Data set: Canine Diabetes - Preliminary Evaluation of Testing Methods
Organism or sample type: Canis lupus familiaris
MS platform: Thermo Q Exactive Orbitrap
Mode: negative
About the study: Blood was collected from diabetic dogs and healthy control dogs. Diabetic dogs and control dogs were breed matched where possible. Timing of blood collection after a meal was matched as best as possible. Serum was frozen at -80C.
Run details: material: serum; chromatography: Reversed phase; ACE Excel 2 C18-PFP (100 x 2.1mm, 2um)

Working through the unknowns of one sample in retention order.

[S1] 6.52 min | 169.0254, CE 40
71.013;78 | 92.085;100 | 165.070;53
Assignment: Composition C6H5N2O4-; not identified further. A better scan would help confirm this.

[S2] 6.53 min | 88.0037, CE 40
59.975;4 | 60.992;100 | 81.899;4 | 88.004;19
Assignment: Best ion formula, uncertain: C2H2NO3-. (p = 0.54).
Chance of each structure for C2H3NO3 [M-H]-: Oxamic acid, NC(=O)C(=O)O: 30%; other: 70%
Assigned peaks: 60.992: CHO3- (HCN lost); 88.004: C2H2NO3- precursor

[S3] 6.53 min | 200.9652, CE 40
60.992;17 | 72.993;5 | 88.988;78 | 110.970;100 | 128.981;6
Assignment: Reads as inorganic or metal-containing ion. (p = 0.80)

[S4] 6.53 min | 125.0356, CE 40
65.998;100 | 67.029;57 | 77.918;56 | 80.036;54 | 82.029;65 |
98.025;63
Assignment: Likely formula C5H6N2O2 ([M-H]-, ion C5H5N2O2-). (p = 0.72).
Assigned peaks: 65.998: C3NO- (C2H5NO lost); 67.029: C3H3N2- (C2H2O2 lost); 82.029: C4H4NO- (HNCO lost); 98.025: C4H4NO2- (HCN lost)

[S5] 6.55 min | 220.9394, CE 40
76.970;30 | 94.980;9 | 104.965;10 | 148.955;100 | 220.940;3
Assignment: Reads as inorganic or metal-containing ion. (p = 0.80)

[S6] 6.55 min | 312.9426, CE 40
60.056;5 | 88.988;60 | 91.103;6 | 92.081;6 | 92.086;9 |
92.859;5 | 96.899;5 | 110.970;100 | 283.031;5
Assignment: Reads as inorganic or metal-containing ion. A better scan would help confirm this. (p = 0.78)

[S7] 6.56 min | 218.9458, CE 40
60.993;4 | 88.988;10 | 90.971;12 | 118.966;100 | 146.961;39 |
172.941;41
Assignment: Reads as inorganic or metal-containing ion. (p = 0.80)

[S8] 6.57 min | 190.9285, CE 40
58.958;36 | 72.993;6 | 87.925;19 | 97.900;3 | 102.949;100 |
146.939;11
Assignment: Reads as inorganic or metal-containing ion. (p = 0.80)
